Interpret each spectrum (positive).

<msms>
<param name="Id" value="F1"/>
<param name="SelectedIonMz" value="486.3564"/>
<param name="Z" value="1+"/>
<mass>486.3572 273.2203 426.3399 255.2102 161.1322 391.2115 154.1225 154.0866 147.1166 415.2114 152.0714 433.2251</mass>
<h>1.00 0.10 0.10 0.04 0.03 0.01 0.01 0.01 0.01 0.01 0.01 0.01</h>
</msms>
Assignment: Tentatively CC(=O)OC1CCC2(C)C(CCC3C2CCC2(C)C3CC3OC4(CCC(C)CN4C=O)C(C)C32)C1 or a related isomer (C30H47NO4, [M+H]+). Class: Steroids and steroid derivatives. Retention 11.2 min.
Structure candidates for C30H47NO4 [M+H]+, most likely first: CC(=O)OC1CCC2(C)C(CCC3C2CCC2(C)C3CC3OC4(CCC(C)CN4C=O)C(C)C32)C1: 0.37; CC(=O)OC1CCC2(C)C(CCC3C2CCC2(C)C3CC3OC(=O)N4CC(C)CCC4C(C)C32)C1: 0.04; CC(=O)OC1CC(C)CN(C)C12OC1CC3C4CCC5CC(=O)CCC5(C)C4CCC3(C)C1C2C (in silico): 0.03; none of these: 0.56
Assigned peaks: m/z 147.1166 C11H15+; m/z 152.0714 C8H10NO2+; m/z 154.0866 C8H12NO2+; m/z 154.1225 C9H16NO+; m/z 161.1322 C12H17+; m/z 255.2102 C19H27+; m/z 273.2203 C19H29O+; m/z 486.3572 precursor

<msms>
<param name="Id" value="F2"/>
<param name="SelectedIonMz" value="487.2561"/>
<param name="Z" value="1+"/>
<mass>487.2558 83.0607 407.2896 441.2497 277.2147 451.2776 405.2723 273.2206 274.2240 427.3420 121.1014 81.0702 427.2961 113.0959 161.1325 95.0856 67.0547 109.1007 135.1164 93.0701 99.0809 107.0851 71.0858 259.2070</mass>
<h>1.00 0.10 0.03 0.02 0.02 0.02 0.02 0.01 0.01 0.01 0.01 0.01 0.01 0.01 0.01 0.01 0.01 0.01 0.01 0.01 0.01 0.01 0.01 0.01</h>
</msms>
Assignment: Mass differences fit CH2O2 to 441.2497, HPO3 to 407.2896. Low-mass fragments fit 161.1325 C12H17+, 135.1164 C10H15+, 121.1014 C9H13+, 113.0959 C7H13O+, 109.1007 C8H13+, 107.0851 C8H11+, 95.0856 C7H11+, 93.0701 C7H9+, 83.0607 C4H7N2+, 81.0702 C6H9+, 71.0858 C5H11+. No formula scored well. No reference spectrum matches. Retention 11.2 min.

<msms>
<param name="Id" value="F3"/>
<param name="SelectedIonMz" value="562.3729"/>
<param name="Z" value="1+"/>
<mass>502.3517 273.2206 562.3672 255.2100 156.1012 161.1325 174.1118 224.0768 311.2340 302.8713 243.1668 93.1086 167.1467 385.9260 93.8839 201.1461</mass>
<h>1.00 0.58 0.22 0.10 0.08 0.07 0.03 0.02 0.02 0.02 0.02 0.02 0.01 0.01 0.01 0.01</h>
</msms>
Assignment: Ion formula probably C32H52NO7+. Retention 11.2 min.
Structure candidates for C32H51NO7 [M+H]+, most likely first: C=CC=CC(C)C(OC(N)=O)C(C)C(O)C(C)CC(C)=CC(C)C(O)C(C)C=CC(O)CC1OC(=O)C=CC1C: 0.17; none of these: 0.83
Assigned peaks: m/z 156.1012 C8H14NO2+; m/z 161.1325 C12H17+; m/z 255.2100 C19H27+; m/z 273.2206 C19H29O+; m/z 502.3517 C30H48NO5+ loss of C2H4O2; m/z 562.3672 precursor

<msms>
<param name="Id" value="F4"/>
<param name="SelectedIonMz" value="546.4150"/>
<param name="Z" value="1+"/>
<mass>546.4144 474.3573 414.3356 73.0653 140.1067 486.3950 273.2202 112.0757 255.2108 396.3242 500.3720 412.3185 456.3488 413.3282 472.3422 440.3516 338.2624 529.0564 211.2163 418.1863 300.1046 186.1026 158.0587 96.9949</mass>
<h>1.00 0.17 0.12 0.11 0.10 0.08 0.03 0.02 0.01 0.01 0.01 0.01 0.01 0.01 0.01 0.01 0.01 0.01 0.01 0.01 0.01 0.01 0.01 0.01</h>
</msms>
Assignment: Mass differences fit C2H4O2 to 486.3950. Low-mass fragments fit 140.1067 C8H14NO+, 112.0757 C6H10NO+. No formula scored well. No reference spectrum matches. Retention 11.2 min.

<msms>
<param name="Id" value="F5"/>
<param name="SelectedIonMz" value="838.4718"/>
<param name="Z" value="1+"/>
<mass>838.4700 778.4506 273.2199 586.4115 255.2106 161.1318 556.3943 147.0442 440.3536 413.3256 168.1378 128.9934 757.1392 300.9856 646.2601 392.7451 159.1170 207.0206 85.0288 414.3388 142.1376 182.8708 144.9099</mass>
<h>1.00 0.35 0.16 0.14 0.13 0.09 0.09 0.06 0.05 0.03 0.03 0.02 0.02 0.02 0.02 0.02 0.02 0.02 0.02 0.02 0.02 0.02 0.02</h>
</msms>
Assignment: Mass differences fit C2H4O2 to 778.4506. Low-mass fragments fit 168.1378 C10H18NO+, 159.1170 C12H15+. No formula scored well. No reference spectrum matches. Retention 11.2 min.

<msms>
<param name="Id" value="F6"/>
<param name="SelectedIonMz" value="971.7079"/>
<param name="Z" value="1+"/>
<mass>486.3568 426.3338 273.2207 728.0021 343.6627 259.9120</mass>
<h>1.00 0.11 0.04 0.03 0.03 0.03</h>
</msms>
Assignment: Ion formula probably C60H95N2O8+. Another ion of the same compound would help confirm this. Retention 11.4 min.
Assigned peaks: m/z 486.3568 C30H48NO4+

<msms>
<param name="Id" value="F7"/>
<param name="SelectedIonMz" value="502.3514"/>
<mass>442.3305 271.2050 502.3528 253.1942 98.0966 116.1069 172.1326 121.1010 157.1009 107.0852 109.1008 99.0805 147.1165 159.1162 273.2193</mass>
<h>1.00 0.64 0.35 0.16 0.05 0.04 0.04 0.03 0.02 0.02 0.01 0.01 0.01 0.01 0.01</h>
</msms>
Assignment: Ion C30H48NO5+, likely [M+H]+ of C30H47NO5; structure open. Class: Steroids and steroid derivatives. Retention 11.4 min.
Assigned peaks: m/z 98.0966 C6H12N+; m/z 116.1069 C6H14NO+; m/z 253.1942 C19H25+; m/z 271.2050 C19H27O+; m/z 442.3305 C28H44NO3+ loss of C2H4O2; m/z 502.3528 precursor

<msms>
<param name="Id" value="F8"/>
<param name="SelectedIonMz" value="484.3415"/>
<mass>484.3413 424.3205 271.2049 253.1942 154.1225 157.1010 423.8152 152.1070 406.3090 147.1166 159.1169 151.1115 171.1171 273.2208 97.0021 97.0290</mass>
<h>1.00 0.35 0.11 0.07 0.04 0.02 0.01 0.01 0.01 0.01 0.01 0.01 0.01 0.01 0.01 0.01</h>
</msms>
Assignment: [M+H]+ of C30H45NO4; best candidate, uncertain: CC(=O)OC1CCC2(C)C(=CCC3C2CCC2(C)C3CC3OC4(CCC(C)CN4C=O)C(C)C32)C1. Class: Steroids and steroid derivatives. Retention 11.5 min.
Structure candidates for C30H45NO4 [M+H]+, most likely first: CC(=O)OC1CCC2(C)C(=CCC3C2CCC2(C)C3CC3OC4(CCC(C)CN4C=O)C(C)C32)C1: 0.62; CC(=O)OC1CCC2(C)C(CCC3C4CCC(C(C)C=CC5=NC(C)(C)CO5)C4(C)CC(=O)C32)C1: 0.03; none of these: 0.35
Assigned peaks: m/z 154.1225 C9H16NO+; m/z 157.1010 C12H13+; m/z 253.1942 C19H25+; m/z 271.2049 C19H27O+; m/z 424.3205 C28H42NO2+ loss of C2H4O2; m/z 484.3413 precursor

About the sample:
Organism: Solanum pseudoquina
MS platform: Q Exactive Plus
Preparation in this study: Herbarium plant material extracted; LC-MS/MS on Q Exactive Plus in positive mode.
Run details: method: positive mode, Q Exactive Plus; material: herbarium plant specimen
Project: RFA Herbarium Solanum samples 2018
Accession: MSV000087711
